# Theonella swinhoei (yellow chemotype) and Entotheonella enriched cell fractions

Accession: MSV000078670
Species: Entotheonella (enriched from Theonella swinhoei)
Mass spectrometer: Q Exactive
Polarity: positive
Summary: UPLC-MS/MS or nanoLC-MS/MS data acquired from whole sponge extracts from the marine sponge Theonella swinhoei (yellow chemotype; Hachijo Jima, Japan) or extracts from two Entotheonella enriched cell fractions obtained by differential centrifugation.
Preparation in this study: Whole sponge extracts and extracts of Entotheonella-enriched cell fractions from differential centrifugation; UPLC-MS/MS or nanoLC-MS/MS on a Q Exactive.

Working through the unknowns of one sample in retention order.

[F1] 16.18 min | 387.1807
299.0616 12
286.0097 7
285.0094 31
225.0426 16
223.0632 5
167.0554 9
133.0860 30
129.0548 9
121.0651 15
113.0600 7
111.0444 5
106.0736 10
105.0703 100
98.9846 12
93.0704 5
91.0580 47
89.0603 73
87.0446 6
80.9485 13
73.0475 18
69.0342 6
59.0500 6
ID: Small ions: 129.0548 C6H9O3+, 121.0651 C8H9O+, 113.0600 C6H9O2+, 111.0444 C6H7O2+, 105.0703 C8H9+, 93.0704 C7H9+, 89.0603 C4H9O2+, 87.0446 C4H7O2+, 69.0342 C4H5O+, 59.0500 C3H7O+. No formula scored well. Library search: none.

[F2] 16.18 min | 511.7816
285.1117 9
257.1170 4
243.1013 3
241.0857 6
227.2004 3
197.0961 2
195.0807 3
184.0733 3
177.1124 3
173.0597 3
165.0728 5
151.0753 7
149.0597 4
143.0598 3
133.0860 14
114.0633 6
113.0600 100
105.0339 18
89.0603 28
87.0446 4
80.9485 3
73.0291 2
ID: Small ions: 113.0600 C6H9O2+, 89.0603 C4H9O2+. No formula scored well. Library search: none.

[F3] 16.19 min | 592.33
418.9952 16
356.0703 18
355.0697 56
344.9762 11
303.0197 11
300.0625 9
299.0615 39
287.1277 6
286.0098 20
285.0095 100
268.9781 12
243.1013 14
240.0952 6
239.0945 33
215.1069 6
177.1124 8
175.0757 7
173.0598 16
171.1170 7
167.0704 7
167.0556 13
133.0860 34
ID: Likely siloxane background ion. (p = 0.95)

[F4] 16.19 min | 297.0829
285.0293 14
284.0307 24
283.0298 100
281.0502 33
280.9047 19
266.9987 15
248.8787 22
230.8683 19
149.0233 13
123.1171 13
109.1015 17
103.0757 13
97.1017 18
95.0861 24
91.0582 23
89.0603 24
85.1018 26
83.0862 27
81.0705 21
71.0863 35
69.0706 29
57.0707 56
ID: Small ions: 103.0757 C5H11O2+, 95.0861 C7H11+, 89.0603 C4H9O2+, 85.1018 C6H13+, 83.0862 C6H11+, 81.0705 C6H9+, 71.0863 C5H11+, 69.0706 C5H9+, 57.0707 C4H9+. No formula scored well. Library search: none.

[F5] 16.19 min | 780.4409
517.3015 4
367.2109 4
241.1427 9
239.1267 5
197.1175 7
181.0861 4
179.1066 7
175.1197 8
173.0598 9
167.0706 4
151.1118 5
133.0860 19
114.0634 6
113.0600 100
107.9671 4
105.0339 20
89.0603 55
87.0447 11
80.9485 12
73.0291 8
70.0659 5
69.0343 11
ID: Small ions: 113.0600 C6H9O2+, 89.0603 C4H9O2+, 87.0447 C4H7O2+, 73.0291 C3H5O2+, 69.0343 C4H5O+. No formula scored well. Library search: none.

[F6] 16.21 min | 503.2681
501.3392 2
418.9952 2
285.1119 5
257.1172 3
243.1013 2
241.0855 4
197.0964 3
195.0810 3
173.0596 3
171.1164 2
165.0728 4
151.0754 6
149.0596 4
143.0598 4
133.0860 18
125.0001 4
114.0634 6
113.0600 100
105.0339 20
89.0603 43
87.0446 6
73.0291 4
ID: Small ions: 113.0600 C6H9O2+, 89.0603 C4H9O2+, 87.0446 C4H7O2+. No formula scored well. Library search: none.

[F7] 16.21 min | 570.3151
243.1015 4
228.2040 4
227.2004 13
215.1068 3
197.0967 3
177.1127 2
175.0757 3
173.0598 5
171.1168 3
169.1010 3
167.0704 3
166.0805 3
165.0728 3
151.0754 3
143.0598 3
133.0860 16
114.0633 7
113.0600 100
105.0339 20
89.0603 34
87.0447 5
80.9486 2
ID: Small ions: 113.0600 C6H9O2+, 89.0603 C4H9O2+, 87.0447 C4H7O2+. No formula scored well. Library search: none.

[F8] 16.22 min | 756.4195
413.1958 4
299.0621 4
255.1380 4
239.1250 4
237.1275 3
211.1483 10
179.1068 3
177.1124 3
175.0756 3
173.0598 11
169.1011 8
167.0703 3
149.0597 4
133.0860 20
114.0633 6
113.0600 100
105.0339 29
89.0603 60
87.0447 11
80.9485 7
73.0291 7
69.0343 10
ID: Small ions: 113.0600 C6H9O2+, 89.0603 C4H9O2+, 87.0447 C4H7O2+, 73.0291 C3H5O2+, 69.0343 C4H5O+. No formula scored well. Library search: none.

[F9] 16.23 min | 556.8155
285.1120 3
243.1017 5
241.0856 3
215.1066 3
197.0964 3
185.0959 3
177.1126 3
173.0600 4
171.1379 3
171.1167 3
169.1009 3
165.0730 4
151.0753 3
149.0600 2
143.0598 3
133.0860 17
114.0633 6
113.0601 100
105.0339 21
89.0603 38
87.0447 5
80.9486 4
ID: Small ions: 113.0601 C6H9O2+, 89.0603 C4H9O2+, 87.0447 C4H7O2+. No formula scored well. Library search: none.

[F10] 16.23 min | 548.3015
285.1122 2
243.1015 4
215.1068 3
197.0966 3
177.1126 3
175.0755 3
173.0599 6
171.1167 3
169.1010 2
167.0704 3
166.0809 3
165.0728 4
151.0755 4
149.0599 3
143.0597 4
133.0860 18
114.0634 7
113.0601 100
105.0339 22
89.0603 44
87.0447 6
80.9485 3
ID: Small ions: 113.0601 C6H9O2+, 89.0603 C4H9O2+, 87.0447 C4H7O2+. No formula scored well. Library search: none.

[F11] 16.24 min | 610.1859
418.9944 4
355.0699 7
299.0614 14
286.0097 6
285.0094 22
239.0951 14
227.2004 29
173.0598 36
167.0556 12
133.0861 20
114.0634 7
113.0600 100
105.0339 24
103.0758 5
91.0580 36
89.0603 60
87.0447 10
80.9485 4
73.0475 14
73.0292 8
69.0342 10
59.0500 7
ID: Small ions: 113.0600 C6H9O2+, 89.0603 C4H9O2+, 87.0447 C4H7O2+, 73.0292 C3H5O2+, 69.0342 C4H5O+, 59.0500 C3H7O+. No formula scored well. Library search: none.

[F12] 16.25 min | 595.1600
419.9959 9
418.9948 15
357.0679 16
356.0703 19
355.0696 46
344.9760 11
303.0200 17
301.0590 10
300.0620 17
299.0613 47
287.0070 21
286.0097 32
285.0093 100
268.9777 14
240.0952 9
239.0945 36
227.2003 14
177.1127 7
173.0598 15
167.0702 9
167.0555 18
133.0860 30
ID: Likely siloxane background ion. (p = 0.95)

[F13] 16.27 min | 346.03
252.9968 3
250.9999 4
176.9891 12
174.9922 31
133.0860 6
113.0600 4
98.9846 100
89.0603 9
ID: Small ions: 89.0603 C4H9O2+. No formula scored well. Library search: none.

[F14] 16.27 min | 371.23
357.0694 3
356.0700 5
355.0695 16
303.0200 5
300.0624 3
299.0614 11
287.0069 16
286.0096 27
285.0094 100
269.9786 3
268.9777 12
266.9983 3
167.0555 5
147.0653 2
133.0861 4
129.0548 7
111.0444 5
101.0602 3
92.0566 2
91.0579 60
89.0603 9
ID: Likely siloxane background ion. (p = 0.95)

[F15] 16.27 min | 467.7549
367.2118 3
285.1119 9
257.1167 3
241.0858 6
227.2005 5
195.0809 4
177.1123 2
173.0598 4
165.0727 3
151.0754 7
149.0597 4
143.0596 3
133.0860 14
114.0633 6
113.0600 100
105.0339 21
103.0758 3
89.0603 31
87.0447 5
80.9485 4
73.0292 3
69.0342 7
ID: Small ions: 113.0600 C6H9O2+, 89.0603 C4H9O2+, 69.0342 C4H5O+. No formula scored well. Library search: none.

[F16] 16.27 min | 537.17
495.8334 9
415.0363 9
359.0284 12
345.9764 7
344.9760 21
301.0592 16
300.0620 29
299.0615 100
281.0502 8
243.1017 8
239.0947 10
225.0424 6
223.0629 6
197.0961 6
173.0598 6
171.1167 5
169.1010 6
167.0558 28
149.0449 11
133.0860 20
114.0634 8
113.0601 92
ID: Likely siloxane background ion. (p = 0.95)

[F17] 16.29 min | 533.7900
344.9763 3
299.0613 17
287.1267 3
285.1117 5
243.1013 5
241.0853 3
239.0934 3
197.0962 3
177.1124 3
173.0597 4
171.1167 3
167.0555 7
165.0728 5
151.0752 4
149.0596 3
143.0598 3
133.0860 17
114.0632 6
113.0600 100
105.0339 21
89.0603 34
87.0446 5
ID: Small ions: 113.0600 C6H9O2+, 89.0603 C4H9O2+, 87.0446 C4H7O2+. No formula scored well. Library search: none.

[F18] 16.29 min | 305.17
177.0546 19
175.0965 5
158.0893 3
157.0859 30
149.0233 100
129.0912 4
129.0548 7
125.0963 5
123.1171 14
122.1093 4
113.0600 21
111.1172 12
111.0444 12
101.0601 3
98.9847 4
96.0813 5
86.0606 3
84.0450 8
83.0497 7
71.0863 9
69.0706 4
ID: Small ions: 129.0548 C6H9O3+, 123.1171 C9H15+, 113.0600 C6H9O2+, 111.1172 C8H15+, 111.0444 C6H7O2+, 84.0450 C4H6NO+, 83.0497 C5H7O+, 71.0863 C5H11+. No formula scored well. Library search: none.

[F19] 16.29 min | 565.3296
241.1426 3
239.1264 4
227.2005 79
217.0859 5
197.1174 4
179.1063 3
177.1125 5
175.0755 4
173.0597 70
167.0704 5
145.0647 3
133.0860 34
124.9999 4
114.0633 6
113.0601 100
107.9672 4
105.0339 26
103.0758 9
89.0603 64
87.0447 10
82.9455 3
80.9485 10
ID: Small ions: 113.0601 C6H9O2+, 103.0758 C5H11O2+, 89.0603 C4H9O2+, 87.0447 C4H7O2+. No formula scored well. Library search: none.

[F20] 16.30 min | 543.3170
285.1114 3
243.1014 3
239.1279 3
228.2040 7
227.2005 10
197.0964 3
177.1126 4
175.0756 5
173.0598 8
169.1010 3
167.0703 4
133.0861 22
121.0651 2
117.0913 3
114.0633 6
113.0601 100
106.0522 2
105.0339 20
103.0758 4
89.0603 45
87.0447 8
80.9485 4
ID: Small ions: 113.0601 C6H9O2+, 89.0603 C4H9O2+, 87.0447 C4H7O2+. No formula scored well. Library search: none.

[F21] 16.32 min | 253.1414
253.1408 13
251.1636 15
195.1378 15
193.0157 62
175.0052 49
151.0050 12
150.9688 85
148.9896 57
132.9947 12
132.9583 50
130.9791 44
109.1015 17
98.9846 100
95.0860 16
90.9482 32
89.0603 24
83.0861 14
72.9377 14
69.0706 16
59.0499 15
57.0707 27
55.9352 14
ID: Small ions: 109.1015 C8H13+, 95.0860 C7H11+, 89.0603 C4H9O2+, 83.0861 C6H11+, 69.0706 C5H9+, 59.0499 C3H7O+, 57.0707 C4H9+. No formula scored well. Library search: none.

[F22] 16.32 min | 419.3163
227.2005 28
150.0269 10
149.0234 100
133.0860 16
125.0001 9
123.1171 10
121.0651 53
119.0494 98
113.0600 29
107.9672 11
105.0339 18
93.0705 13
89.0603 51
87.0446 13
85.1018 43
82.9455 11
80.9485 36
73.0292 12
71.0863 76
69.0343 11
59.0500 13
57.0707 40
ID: Small ions: 123.1171 C9H15+, 121.0651 C8H9O+, 113.0600 C6H9O2+, 93.0705 C7H9+, 89.0603 C4H9O2+, 87.0446 C4H7O2+, 85.1018 C6H13+, 73.0292 C3H5O2+, 71.0863 C5H11+, 69.0343 C4H5O+, 59.0500 C3H7O+, 57.0707 C4H9+. No formula scored well. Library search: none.
